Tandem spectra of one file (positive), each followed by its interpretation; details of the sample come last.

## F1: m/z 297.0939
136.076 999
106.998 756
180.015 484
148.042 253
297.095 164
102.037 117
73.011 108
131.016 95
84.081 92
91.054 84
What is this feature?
Likely Penicillamine disulfide, CC(C)(SSC(C)(C)C(N)C(=O)O)C(N)C(=O)O (C10H20N2O4S2, [M+H]+). Class: Carboxylic acids and derivatives. RT = 106 s.
Ranked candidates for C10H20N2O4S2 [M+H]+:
- 89% Penicillamine disulfide, CC(C)(SSC(C)(C)C(N)C(=O)O)C(N)C(=O)O
- 11% none of these
Peaks:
- 297.095: precursor
- 180.015: C5H10NO2S2+ (loss of C5H11NO2)
- 148.042: C5H10NO2S+ (loss of C5H11NO2S)
- 136.076: C8H10NO+ (loss of C2H11NO3S2)
- 131.016: C5H7O2S+ (loss of C5H14N2O2S)
- 106.998: C3H7S2+ (loss of C7H14N2O4)
- 102.037: C4H8NS+ (loss of C6H13NO4S)
- 91.054: C7H7+
- 84.081: C5H10N+
- 73.011: C3H5S+

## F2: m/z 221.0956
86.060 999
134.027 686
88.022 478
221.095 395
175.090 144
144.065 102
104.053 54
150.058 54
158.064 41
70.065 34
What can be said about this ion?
[M+H]+ of C8H16N2O3S; best candidate, uncertain: S-(2-acetamidoethyl)-homocysteine, CC(=O)NCCSCCC(N)C(=O)O. Class: Carboxylic acids and derivatives. RT = 104 s.
Ranked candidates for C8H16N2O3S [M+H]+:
- 54% S-(2-acetamidoethyl)-homocysteine, CC(=O)NCCSCCC(N)C(=O)O
- 46% none of these
Peaks:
- 221.095: precursor
- 175.090: C7H15N2OS+ (loss of CH2O2)
- 158.064: C7H12NOS+ (loss of CH5NO2)
- 150.058: C5H12NO2S+ (loss of C3H5NO)
- 144.065: C6H10NO3+ (loss of C2H7NS)
- 134.027: C4H8NO2S+ (loss of C4H9NO)
- 104.053: C4H10NS+ (loss of C4H7NO3)
- 88.022: C3H6NS+ (loss of C5H11NO3)
- 86.060: C4H8NO+ (loss of C4H9NO2S)

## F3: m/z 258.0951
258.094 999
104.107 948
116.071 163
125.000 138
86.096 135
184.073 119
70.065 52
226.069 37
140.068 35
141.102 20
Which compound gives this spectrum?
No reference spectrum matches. Formula candidates: C9H17NNaO6+ (score 0.33, explains 89%); C15H16NOS+ (score 0.23, explains 53%). By mass alone: 116.071 C5H10NO2+, 104.107 C5H14NO+, 86.096 C5H12N+, 70.065 C4H8N+. RT = 105 s

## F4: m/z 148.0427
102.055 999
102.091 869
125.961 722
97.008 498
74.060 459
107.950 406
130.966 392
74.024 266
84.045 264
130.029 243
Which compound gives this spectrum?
Ion formula C5H10NO2S+; adduct and structure open. RT = 105 s

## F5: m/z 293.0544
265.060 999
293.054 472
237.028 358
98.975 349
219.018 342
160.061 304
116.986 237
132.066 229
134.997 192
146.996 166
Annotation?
Likely calcium adduct ion: CaC9H17O8+. RT = 111 s

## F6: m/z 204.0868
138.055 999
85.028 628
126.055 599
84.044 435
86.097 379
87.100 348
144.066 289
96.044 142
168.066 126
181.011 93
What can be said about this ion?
[M+H-H2O]+ of C8H15NO6; best candidate, uncertain: N-acetylglucosamine, CC(=O)NC1C(O)OC(CO)C(O)C1O. Class: Organooxygen compounds. RT = 105 s.
Ranked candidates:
- 56% N-acetylglucosamine, CC(=O)NC1C(O)OC(CO)C(O)C1O as [M+H-H2O]+
- 9% N-Acetyl-glucopyranosylamine, CC(=O)NC1OC(CO)C(O)C(O)C1O as [M+H-H2O]+
- 3% CC1=NC2C(O1)OC(CO)C(O)C2O as [M+H]+
- 32% none of these
Peaks:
- 168.066: C8H10NO3+ (loss of 2 H2O)
- 144.066: C6H10NO3+ (loss of C2H4O2)
- 138.055: C7H8NO2+ (loss of CH6O3)
- 126.055: C6H8NO2+ (loss of C2H6O3)
- 96.044: C5H6NO+ (loss of C3H8O4)
- 86.097: C5H12N+ (loss of C3H2O5)
- 85.028: C4H5O2+ (loss of C4H9NO3)
- 84.044: C4H6NO+ (loss of C4H8O4)

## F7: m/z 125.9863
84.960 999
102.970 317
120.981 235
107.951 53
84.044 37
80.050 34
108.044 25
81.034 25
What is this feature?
Likely calcium adduct ion: CaC3H4NO2+. RT = 110 s

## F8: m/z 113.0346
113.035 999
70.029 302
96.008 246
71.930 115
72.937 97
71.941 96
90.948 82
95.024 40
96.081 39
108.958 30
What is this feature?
[M+H]+ of C4H4N2O2; best candidate, uncertain: Uracil, O=c1cc[nH]c(=O)[nH]1. The call may need more than this one scan. RT = 110 s.
Ranked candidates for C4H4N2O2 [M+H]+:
- 52% Uracil, O=c1cc[nH]c(=O)[nH]1
- 48% none of these
Peaks:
- 113.035: precursor
- 96.008: C4H2NO2+ (loss of NH3)
- 95.024: C4H3N2O+ (loss of H2O)
- 70.029: C3H4NO+ (loss of HNCO)

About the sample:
Listed for the study as a whole: Penicillium, Ampelomyces
Instrument: Q Exactive
This injection: time: 1 week; method: Q Exactive, Scherzo column; material: fungal mycelium culture extract
Dataset: Fungal symbiont annotation validation
